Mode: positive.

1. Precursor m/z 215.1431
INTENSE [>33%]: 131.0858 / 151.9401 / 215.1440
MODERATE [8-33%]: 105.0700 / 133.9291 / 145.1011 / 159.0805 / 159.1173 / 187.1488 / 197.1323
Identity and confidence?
Ion formula C15H19O+; adduct and structure open. Elutes at 5.1 min.
Annotated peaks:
  105.0700: C8H9+
  131.0858: C10H11+ (C5H8O lost)
  145.1011: C11H13+ (C4H6O lost)
  159.0805: C11H11O+ (C4H8 lost)
  159.1173: C12H15+ (C3H4O lost)
  187.1488: C14H19+ (CO lost)
  197.1323: C15H17+ (H2O lost)
  215.1440: C15H19O+ precursor

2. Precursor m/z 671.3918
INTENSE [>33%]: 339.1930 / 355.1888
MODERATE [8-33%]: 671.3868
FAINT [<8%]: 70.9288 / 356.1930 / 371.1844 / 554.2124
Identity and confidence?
Ion C40H56NaO7+, likely [M+Na]+ of C40H56O7; structure open. Elutes at 5.8 min.
Annotated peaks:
  339.1930: C20H28NaO3+
  671.3868: C40H56NaO7+ precursor

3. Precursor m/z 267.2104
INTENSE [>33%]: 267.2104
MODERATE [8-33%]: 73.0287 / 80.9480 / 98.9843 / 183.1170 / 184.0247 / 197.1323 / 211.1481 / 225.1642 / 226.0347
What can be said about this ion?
Tentative composition C20H27+. Elutes at 5.6 min.
Annotated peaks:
  183.1170: C14H15+ (C6H12 lost)
  197.1323: C15H17+ (C5H10 lost)
  211.1481: C16H19+ (C4H8 lost)
  225.1642: C17H21+ (C3H6 lost)
  267.2104: C20H27+ precursor

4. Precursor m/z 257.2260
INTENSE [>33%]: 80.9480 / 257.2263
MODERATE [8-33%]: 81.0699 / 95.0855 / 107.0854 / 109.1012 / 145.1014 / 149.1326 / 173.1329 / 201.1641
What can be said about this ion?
Ion formula C19H29+; adduct and structure open. Elutes at 5.6 min.
Annotated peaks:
  81.0699: C6H9+
  95.0855: C7H11+
  107.0854: C8H11+
  109.1012: C8H13+
  145.1014: C11H13+
  149.1326: C11H17+
  173.1329: C13H17+ (C6H12 lost)
  201.1641: C15H21+ (C4H8 lost)
  257.2263: C19H29+ precursor

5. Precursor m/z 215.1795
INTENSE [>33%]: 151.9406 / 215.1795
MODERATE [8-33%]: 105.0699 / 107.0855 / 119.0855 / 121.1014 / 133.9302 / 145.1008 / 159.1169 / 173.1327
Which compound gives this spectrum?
Ion formula C16H23+; adduct and structure open. Elutes at 5.6 min.
Annotated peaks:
  105.0699: C8H9+
  107.0855: C8H11+
  119.0855: C9H11+ (C7H12 lost)
  121.1014: C9H13+ (C7H10 lost)
  145.1008: C11H13+ (C5H10 lost)
  159.1169: C12H15+ (C4H8 lost)
  173.1327: C13H17+ (C3H6 lost)
  215.1795: C16H23+ precursor

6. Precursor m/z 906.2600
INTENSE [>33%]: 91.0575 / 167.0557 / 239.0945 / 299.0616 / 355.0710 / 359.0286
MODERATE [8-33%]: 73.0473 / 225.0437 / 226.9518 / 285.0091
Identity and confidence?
Likely siloxane background ion. Elutes at 8.0 min.

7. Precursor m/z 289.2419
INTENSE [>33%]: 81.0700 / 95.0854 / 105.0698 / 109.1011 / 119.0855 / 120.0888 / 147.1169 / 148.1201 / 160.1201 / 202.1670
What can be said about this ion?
By mass alone: 81.0700 C6H9+. No confident formula. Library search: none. Elutes at 4.7 min.

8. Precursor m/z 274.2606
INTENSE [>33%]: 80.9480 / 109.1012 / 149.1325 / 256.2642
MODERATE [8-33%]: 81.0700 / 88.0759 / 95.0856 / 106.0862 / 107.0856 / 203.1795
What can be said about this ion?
No confident formula. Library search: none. Elutes at 5.5 min.

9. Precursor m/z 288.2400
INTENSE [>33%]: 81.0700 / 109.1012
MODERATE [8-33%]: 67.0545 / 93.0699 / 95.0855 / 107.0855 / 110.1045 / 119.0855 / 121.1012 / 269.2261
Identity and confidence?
Ion formula C20H31O+; adduct and structure open. What was isolated is the M+1 isotope of that ion. Elutes at 5.3 min.

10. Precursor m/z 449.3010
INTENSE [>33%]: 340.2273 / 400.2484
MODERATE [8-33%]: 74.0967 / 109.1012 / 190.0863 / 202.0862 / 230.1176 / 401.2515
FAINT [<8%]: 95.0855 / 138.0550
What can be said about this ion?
Tentative composition C25H41N2O5+. Elutes at 4.6 min.
Annotated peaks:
  74.0967: C4H12N+
  95.0855: C7H11+
  109.1012: C8H13+
  138.0550: C7H8NO2+
  190.0863: C11H12NO2+
  202.0862: C12H12NO2+
  230.1176: C14H16NO2+
  340.2273: C22H30NO2+
  400.2484: C24H34NO4+ (CH7NO lost)

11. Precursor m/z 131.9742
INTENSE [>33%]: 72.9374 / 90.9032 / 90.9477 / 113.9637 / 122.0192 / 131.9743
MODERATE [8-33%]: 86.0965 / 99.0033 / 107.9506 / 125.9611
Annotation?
Likely inorganic or metal-containing ion. Elutes at 8.9 min.

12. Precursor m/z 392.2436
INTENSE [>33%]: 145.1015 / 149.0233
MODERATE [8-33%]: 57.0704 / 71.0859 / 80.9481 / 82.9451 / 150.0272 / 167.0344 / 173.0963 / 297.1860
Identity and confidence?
Ion C22H34NO5+, likely [M+NH4]+ of C22H30O5; structure open. Elutes at 5.7 min.
Annotated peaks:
  57.0704: C4H9+
  71.0859: C5H11+
  145.1015: C11H13+
  149.0233: C8H5O3+
  167.0344: C8H7O4+
  173.0963: C12H13O+
  297.1860: C20H25O2+ (C2H9NO3 lost)

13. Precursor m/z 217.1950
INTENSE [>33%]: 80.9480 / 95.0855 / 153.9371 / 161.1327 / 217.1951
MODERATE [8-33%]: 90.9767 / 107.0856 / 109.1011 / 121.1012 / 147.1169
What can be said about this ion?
Ion formula C16H25+; adduct and structure open. Elutes at 5.4 min.
Annotated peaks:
  95.0855: C7H11+
  107.0856: C8H11+
  109.1011: C8H13+
  121.1012: C9H13+ (C7H12 lost)
  147.1169: C11H15+ (C5H10 lost)
  161.1327: C12H17+ (C4H8 lost)
  217.1951: C16H25+ precursor

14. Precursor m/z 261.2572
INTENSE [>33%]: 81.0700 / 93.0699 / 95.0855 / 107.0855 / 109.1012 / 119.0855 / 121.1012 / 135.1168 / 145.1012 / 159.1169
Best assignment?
Ion formula C19H33+; adduct and structure open. Elutes at 4.8 min.
Annotated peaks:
  81.0700: C6H9+
  93.0699: C7H9+
  95.0855: C7H11+
  107.0855: C8H11+
  109.1012: C8H13+
  119.0855: C9H11+
  121.1012: C9H13+
  135.1168: C10H15+

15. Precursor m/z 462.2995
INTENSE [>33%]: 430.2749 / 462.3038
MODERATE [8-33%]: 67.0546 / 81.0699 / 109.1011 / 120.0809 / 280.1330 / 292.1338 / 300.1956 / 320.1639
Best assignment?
Mass differences fit CH4O to 430.2749. Formula candidates: C30H40NO3+ 0.69. Top candidate: [M+H]+ of C30H39NO3. Assuming C30H40NO3+: assigned ions: 430.2749 C29H36NO2+, 320.1639 C21H22NO2+, 300.1956 C19H26NO2+, 292.1338 C19H18NO2+, 280.1330 C18H18NO2+, 120.0809 C8H10N+, 109.1011 C8H13+, 81.0699 C6H9+, 67.0546 C5H7+. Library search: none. Elutes at 5.1 min.

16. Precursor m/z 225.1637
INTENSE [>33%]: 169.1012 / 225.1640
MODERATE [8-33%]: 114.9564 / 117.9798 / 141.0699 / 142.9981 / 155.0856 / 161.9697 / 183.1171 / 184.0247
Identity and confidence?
Tentative composition C17H21+. Elutes at 5.1 min.
Annotated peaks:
  141.0699: C11H9+ (C6H12 lost)
  155.0856: C12H11+ (C5H10 lost)
  169.1012: C13H13+ (C4H8 lost)
  183.1171: C14H15+ (C3H6 lost)
  225.1640: C17H21+ precursor

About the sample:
Source given for the study: environmental samples
Instrument: Q Exactive
Preparation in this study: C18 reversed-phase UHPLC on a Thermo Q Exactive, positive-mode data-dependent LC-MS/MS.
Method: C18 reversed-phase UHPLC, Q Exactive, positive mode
Project: EMP 500 Metabolomics
